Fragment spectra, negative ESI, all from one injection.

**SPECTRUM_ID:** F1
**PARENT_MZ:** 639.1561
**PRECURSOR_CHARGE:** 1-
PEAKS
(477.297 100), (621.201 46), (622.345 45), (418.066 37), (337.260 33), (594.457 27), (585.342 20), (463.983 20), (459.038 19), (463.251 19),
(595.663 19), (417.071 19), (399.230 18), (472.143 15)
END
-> Ion formula probably C28H31O17-. Some main peaks are unassigned, so the spectrum may be mixed. It comes off at 46.9 min. CE 35.

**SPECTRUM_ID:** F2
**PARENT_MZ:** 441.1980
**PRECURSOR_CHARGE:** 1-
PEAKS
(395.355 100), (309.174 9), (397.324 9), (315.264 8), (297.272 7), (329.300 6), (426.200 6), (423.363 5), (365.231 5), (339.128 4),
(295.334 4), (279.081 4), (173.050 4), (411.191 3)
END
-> Ion formula probably C18H33O12-. This scan alone may not settle the call. Some main peaks are unassigned, so the spectrum may be mixed. It comes off at 45.5 min. CE 35.

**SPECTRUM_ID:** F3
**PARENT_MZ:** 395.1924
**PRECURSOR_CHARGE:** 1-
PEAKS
(263.165 100) <C16H23O3->, (160.969 10), (233.086 3), (293.008 1)
END
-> Ion formula probably C17H31O10-. This ion alone may not settle the call. Estimated probability 0.86. It comes off at 45.5 min. CE 35.

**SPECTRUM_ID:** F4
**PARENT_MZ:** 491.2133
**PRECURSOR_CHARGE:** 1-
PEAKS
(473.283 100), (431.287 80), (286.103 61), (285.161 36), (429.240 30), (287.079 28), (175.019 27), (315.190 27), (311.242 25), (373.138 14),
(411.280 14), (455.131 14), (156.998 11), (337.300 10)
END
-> Ion formula probably C22H35O12-. This scan alone may not settle the call. Some main peaks are unassigned, so the spectrum may be mixed. It comes off at 47.4 min. CE 35.

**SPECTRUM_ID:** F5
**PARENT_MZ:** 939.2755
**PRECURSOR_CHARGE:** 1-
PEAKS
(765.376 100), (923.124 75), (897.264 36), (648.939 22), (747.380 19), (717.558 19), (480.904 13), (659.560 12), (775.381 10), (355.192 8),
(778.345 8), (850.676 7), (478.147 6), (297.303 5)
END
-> Ion formula probably C42H51O24-. This scan alone may not settle the call. Some main peaks are unassigned, so the spectrum may be mixed. It comes off at 45.9 min. CE 35.

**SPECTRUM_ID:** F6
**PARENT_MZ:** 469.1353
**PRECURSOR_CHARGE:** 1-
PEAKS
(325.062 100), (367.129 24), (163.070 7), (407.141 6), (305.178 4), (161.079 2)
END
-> Ion formula C21H25O12-; adduct and structure open. This scan alone may not settle the call. Some main peaks are unassigned, so the spectrum may be mixed. It comes off at 45.7 min. CE 35.

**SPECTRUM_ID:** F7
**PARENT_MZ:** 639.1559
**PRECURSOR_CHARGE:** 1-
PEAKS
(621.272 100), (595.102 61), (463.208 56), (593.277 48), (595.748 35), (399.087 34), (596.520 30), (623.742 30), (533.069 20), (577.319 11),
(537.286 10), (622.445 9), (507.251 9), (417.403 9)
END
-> Ion formula C28H31O17-; adduct and structure open. Some main peaks are unassigned, so the spectrum may be mixed. It comes off at 47.3 min. CE 35.

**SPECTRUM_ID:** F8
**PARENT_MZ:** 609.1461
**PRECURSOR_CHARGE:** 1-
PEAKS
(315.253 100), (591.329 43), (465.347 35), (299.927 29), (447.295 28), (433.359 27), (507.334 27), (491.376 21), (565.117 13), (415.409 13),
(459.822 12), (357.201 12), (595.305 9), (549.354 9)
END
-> Ion formula C27H29O16-; adduct and structure open. Some main peaks are unassigned, so the spectrum may be mixed. It comes off at 46.6 min. CE 35.

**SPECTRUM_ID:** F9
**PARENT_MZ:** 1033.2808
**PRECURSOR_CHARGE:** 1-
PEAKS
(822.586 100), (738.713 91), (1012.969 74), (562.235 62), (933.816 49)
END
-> Ion formula probably C47H53O26-. This scan alone may not settle the call. Some main peaks are unassigned, so the spectrum may be mixed. It comes off at 45.9 min. CE 35.

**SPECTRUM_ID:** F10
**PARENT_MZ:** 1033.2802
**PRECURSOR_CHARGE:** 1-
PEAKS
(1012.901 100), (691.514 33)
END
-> Ion formula probably C47H53O26-. This scan alone may not settle the call. Some main peaks are unassigned, so the spectrum may be mixed. It comes off at 46.0 min. CE 35.

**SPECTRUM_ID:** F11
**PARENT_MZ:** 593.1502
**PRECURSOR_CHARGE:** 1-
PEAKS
(299.072 100) <C20H11O3->, (284.031 17), (341.073 4), (473.018 1)
END
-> Ion formula probably C27H29O15-. Estimated probability 0.72. It comes off at 47.2 min. CE 35.

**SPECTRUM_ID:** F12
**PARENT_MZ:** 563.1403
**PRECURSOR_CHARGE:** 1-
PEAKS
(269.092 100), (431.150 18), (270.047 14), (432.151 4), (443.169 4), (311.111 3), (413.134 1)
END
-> Ion formula probably C26H27O14-. This ion alone may not settle the call. Some main peaks are unassigned, so the spectrum may be mixed. It comes off at 46.1 min. CE 35.

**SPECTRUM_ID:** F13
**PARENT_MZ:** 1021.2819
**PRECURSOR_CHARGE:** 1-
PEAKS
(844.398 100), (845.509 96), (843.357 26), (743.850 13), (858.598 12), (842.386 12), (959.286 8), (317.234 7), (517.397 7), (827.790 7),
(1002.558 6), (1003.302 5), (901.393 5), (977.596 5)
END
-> Ion formula probably C46H53O26-. Some main peaks are unassigned, so the spectrum may be mixed. It comes off at 46.6 min. CE 35.

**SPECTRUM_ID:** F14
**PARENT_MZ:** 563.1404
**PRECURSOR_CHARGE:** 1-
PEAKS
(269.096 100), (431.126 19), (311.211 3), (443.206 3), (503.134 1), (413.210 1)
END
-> Ion formula probably C26H27O14-. This scan alone may not settle the call. It comes off at 47.5 min. CE 35.

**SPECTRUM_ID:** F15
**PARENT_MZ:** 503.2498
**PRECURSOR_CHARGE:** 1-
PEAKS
(371.223 100) <C23H31O4->, (457.166 10), (160.991 7), (209.156 3), (233.057 3), (293.123 2)
END
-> Ion formula probably C24H39O11-. This ion alone may not settle the call. Estimated probability 0.77. It comes off at 45.2 min. CE 35.

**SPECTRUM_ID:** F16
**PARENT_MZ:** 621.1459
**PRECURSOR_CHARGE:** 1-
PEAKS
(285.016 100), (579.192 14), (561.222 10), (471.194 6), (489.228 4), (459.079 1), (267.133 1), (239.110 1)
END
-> Ion formula probably C28H29O16-. This scan alone may not settle the call. Some main peaks are unassigned, so the spectrum may be mixed. It comes off at 47.0 min. CE 35.

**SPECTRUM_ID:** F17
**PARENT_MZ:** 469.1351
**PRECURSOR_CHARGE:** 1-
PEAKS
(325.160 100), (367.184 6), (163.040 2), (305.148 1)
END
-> Ion formula probably C21H25O12-. This scan alone may not settle the call. Some main peaks are unassigned, so the spectrum may be mixed. It comes off at 46.9 min. CE 35.

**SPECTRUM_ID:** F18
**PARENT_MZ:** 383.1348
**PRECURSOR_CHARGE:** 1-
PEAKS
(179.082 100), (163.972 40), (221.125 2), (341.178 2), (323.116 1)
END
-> Ion formula probably C18H23O9-. This scan alone may not settle the call. Some main peaks are unassigned, so the spectrum may be mixed. It comes off at 46.5 min. CE 35.

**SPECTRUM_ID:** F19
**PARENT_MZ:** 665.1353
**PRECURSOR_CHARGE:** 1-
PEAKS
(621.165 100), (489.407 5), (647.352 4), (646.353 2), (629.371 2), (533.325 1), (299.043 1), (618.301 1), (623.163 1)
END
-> Ion formula probably C29H29O18-. This scan alone may not settle the call. Some main peaks are unassigned, so the spectrum may be mixed. It comes off at 47.0 min. CE 35.

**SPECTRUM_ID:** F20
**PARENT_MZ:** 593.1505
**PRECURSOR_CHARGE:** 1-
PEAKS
(299.056 100) <C16H11O6->, (284.066 24), (461.200 13), (285.046 9) <C8H13O11->, (341.049 4), (473.189 3), (447.306 2), (443.110 2), (549.331 2)
END
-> Ion formula probably C27H29O15-. This scan alone may not settle the call. Estimated probability 0.69. It comes off at 46.7 min. CE 35.
Chance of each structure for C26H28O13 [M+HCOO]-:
- COc1ccc2c(c1OC)OC1c3ccc(OC4OC(COC(=O)CC(=O)O)C(O)C(O)C4O)cc3OCC21: 0.20
- not listed: 0.80

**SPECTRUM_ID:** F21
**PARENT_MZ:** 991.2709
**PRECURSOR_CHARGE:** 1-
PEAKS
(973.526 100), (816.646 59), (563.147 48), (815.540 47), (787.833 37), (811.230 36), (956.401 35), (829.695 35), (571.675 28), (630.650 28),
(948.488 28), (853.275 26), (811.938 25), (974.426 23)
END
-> Ion formula probably C45H51O25-. Some main peaks are unassigned, so the spectrum may be mixed. It comes off at 46.5 min. CE 35.

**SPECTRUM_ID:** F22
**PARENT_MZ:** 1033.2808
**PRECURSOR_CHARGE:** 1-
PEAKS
(786.092 100) <C34H26O22-•>, (973.063 20)
END
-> Ion formula probably C47H53O26-. This scan alone may not settle the call. Estimated probability 0.70. It comes off at 45.9 min. CE 35.

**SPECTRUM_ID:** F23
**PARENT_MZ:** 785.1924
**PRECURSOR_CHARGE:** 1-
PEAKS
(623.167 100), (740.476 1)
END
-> Ion formula C37H37O19-; adduct and structure open. This scan alone may not settle the call. It comes off at 45.1 min. CE 35.

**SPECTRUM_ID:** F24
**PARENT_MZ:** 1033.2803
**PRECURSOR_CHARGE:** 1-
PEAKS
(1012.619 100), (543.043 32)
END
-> Ion formula probably C47H53O26-. This scan alone may not settle the call. Some main peaks are unassigned, so the spectrum may be mixed. It comes off at 46.0 min. CE 35.

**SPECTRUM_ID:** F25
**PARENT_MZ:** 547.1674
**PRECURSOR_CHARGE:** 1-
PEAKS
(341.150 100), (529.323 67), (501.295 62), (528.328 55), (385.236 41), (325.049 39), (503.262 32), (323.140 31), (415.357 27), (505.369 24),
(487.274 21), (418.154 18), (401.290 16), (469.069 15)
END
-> Ion formula probably C23H31O15-. This scan alone may not settle the call. Some main peaks are unassigned, so the spectrum may be mixed. It comes off at 45.6 min. CE 35.

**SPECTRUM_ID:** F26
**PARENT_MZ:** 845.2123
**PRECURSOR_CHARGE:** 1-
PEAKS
(683.146 100) <C29H31O19->, (826.345 1)
END
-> Ion formula C39H41O21-; adduct and structure open. This scan alone may not settle the call. Estimated probability 0.91. It comes off at 45.4 min. CE 35.

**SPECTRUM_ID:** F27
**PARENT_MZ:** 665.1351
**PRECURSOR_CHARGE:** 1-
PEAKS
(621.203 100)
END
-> Ion formula probably C29H29O18-. This scan alone may not settle the call. Some main peaks are unassigned, so the spectrum may be mixed. It comes off at 46.9 min. CE 35.

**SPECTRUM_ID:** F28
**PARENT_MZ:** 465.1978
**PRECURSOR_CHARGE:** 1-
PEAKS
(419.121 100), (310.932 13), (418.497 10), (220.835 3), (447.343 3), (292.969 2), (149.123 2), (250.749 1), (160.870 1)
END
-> Ion formula probably C20H33O12-. This scan alone may not settle the call. Some main peaks are unassigned, so the spectrum may be mixed. It comes off at 47.4 min. CE 35.

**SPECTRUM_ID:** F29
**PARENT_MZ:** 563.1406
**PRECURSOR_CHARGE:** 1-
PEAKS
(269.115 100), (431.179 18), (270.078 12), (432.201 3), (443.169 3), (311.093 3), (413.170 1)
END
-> Ion formula probably C26H27O14-. This scan alone may not settle the call. Some main peaks are unassigned, so the spectrum may be mixed. It comes off at 46.5 min. CE 35.

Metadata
Listed for the study as a whole: Petroselinum crispum, blank sample
Instrument: LTQ-FT (Thermo Fisher Scientific)
Sample metadata: cultivar: Paramount; organism: Petroselinum crispum; tissue: shoot; treatment: greenhouse grown
Title: LC-MS analysis of parsley
Accession: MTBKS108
